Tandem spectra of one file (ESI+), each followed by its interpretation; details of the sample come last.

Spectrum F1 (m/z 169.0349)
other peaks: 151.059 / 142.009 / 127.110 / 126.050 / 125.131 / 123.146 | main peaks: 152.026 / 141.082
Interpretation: Best ion formula, uncertain: C5H5N4O3+. This scan alone may not settle the call. Much of the strong signal is not assigned to this ion. Elutes at 3.9 min.

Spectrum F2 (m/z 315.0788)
other peaks: 271.108 / 256.142 / 253.106 / 225.139 / 211.082 [C7H15O7+ (C3HN2NaO lost)] / 138.027 / 137.122 | main peaks: 257.085 / 239.081 / 182.024
Interpretation: C10H16N2O8, seen as [M+Na]+; assigned to EDTA, O=C(O)CN(CCN(CC(=O)O)CC(=O)O)CC(=O)O. Likely class: Carboxylic acids and derivatives. This scan alone may not settle the call. Confidence 0.91. Elutes at 3.7 min.
Candidates for C10H16N2O8 [M+Na]+, with the chance of each: EDTA, O=C(O)CN(CCN(CC(=O)O)CC(=O)O)CC(=O)O: 91%; something else: 9%

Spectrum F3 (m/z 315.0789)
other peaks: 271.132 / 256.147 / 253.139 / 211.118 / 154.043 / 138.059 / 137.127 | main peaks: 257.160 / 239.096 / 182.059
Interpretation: Best ion formula, uncertain: C10H16N2NaO8+. This scan alone may not settle the call. Much of the strong signal is not assigned to this ion. Elutes at 3.8 min.

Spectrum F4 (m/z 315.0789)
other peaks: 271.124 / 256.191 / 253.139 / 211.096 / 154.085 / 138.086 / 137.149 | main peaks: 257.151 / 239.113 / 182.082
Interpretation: Best ion formula, uncertain: C10H16N2NaO8+. This scan alone may not settle the call. Much of the strong signal is not assigned to this ion. Elutes at 3.8 min.

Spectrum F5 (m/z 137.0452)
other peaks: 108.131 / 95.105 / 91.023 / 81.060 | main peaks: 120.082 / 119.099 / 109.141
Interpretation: Best ion formula, uncertain: C5H5N4O+. This scan alone may not settle the call. Much of the strong signal is not assigned to this ion. Elutes at 3.8 min.

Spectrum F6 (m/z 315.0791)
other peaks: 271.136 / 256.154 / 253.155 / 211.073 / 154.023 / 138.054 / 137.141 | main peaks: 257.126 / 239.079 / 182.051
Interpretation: Best ion formula, uncertain: C10H16N2NaO8+. This scan alone may not settle the call. Much of the strong signal is not assigned to this ion. Elutes at 3.7 min.

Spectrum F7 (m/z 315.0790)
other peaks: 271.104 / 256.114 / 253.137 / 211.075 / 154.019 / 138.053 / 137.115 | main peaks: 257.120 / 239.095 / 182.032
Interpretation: Best ion formula, uncertain: C10H16N2NaO8+. This scan alone may not settle the call. Much of the strong signal is not assigned to this ion. Elutes at 3.8 min.

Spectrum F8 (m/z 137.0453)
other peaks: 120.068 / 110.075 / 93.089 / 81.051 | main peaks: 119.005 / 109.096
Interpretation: Best ion formula, uncertain: C5H5N4O+. This scan alone may not settle the call. Much of the strong signal is not assigned to this ion. Elutes at 3.8 min.

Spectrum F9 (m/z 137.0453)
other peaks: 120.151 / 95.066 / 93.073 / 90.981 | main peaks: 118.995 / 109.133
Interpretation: Best ion formula, uncertain: C5H5N4O+. This scan alone may not settle the call. Much of the strong signal is not assigned to this ion. Elutes at 3.7 min.

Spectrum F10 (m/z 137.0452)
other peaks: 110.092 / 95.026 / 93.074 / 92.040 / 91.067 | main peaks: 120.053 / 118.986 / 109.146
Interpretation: Best ion formula, uncertain: C5H5N4O+. This scan alone may not settle the call. Much of the strong signal is not assigned to this ion. Elutes at 3.7 min.

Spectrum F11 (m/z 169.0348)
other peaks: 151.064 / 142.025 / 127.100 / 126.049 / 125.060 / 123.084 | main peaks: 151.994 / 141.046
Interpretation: Best ion formula, uncertain: C5H5N4O3+. This scan alone may not settle the call. Much of the strong signal is not assigned to this ion. Elutes at 3.7 min.

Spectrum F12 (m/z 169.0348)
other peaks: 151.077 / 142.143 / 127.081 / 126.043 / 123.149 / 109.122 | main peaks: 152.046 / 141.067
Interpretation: Best ion formula, uncertain: C5H5N4O3+. This scan alone may not settle the call. Much of the strong signal is not assigned to this ion. Elutes at 3.8 min.

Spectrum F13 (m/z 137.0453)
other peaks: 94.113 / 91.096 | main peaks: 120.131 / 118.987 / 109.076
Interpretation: Best ion formula, uncertain: C4H9O5+. This scan alone may not settle the call. Much of the strong signal is not assigned to this ion. Elutes at 3.8 min.

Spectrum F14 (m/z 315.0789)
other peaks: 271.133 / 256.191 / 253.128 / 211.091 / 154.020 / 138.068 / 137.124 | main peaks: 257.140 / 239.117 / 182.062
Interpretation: Best ion formula, uncertain: C10H16N2NaO8+. This scan alone may not settle the call. Much of the strong signal is not assigned to this ion. Elutes at 3.9 min.

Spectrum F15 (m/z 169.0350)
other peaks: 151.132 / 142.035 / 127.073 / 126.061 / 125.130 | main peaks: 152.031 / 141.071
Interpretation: Best ion formula, uncertain: C5H5N4O3+. This scan alone may not settle the call. Much of the strong signal is not assigned to this ion. Elutes at 3.7 min.

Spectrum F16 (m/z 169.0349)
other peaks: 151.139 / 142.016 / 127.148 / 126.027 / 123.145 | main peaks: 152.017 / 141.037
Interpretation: Best ion formula, uncertain: C5H5N4O3+. This scan alone may not settle the call. Elutes at 3.8 min.

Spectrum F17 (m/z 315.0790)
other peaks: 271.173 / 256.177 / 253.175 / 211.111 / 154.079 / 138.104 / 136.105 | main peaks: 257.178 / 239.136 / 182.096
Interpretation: Best ion formula, uncertain: C10H16N2NaO8+. This scan alone may not settle the call. Much of the strong signal is not assigned to this ion. Elutes at 3.7 min.

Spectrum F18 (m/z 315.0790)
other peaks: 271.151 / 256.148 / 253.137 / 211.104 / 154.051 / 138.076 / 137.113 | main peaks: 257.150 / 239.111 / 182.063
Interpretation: Ion formula C10H16N2NaO8+; adduct and structure open. This scan alone may not settle the call. Much of the strong signal is not assigned to this ion. Elutes at 3.9 min.

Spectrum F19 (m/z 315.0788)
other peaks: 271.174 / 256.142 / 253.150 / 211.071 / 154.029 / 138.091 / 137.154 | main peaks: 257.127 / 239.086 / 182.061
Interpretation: Best ion formula, uncertain: C10H16N2NaO8+. This scan alone may not settle the call. Much of the strong signal is not assigned to this ion. Elutes at 3.9 min.

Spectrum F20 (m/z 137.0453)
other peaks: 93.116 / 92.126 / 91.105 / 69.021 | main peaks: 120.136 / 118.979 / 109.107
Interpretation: Best ion formula, uncertain: C5H5N4O+. This scan alone may not settle the call. Much of the strong signal is not assigned to this ion. Elutes at 3.8 min.

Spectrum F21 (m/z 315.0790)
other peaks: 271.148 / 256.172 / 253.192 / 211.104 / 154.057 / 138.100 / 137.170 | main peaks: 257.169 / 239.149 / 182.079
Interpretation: Ion formula C10H16N2NaO8+; adduct and structure open. This scan alone may not settle the call. Much of the strong signal is not assigned to this ion. Elutes at 3.8 min.

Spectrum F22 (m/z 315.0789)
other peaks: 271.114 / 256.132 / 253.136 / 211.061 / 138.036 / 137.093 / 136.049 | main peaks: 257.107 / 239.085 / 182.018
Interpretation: Ion formula C10H16N2NaO8+; adduct and structure open. This scan alone may not settle the call. Much of the strong signal is not assigned to this ion. Elutes at 3.9 min.

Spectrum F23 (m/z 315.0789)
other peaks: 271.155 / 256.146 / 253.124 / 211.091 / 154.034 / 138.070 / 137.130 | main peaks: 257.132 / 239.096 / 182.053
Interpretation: Ion formula C10H16N2NaO8+; adduct and structure open. This scan alone may not settle the call. Much of the strong signal is not assigned to this ion. Elutes at 3.8 min.

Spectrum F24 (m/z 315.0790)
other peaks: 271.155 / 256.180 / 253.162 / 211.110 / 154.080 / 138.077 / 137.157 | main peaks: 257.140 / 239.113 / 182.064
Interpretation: Ion formula C10H16N2NaO8+; adduct and structure open. This scan alone may not settle the call. Much of the strong signal is not assigned to this ion. Elutes at 3.8 min.

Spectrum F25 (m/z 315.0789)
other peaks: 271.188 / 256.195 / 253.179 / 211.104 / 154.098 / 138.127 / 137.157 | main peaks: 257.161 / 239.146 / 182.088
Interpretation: Best ion formula, uncertain: C10H16N2NaO8+. This scan alone may not settle the call. Much of the strong signal is not assigned to this ion. Elutes at 3.7 min.

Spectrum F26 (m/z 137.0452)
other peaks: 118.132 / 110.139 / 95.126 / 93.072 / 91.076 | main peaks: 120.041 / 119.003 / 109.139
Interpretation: Best ion formula, uncertain: C5H5N4O+. This scan alone may not settle the call. Much of the strong signal is not assigned to this ion. Elutes at 3.8 min.

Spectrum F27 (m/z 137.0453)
other peaks: 120.150 / 95.119 / 91.109 | main peaks: 119.036 [C5H3N4+ (H2O lost)] / 109.104
Interpretation: Best ion formula, uncertain: C5H5N4O+. Confidence 0.66. Elutes at 3.7 min.
Candidates for C5H4N4O [M+H]+, with the chance of each: Allopurinol, Oc1ncnc2n[nH]cc12: 30%; something else: 70%

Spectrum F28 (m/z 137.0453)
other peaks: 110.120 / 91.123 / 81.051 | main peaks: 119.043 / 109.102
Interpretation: Best ion formula, uncertain: C5H5N4O+. This scan alone may not settle the call. Much of the strong signal is not assigned to this ion. Elutes at 3.7 min.

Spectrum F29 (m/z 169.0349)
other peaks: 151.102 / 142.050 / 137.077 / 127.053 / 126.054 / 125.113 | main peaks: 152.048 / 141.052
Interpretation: Best ion formula, uncertain: C5H5N4O3+. This scan alone may not settle the call. Much of the strong signal is not assigned to this ion. Elutes at 3.8 min.

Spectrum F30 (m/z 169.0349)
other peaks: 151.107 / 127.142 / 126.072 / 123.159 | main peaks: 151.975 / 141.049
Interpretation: Best ion formula, uncertain: C5H5N4O3+. This scan alone may not settle the call. Much of the strong signal is not assigned to this ion. Elutes at 3.8 min.

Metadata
Instrument: LTQ Orbitrap Velos (Thermo Scientific)
Run type: pooled QC
Title: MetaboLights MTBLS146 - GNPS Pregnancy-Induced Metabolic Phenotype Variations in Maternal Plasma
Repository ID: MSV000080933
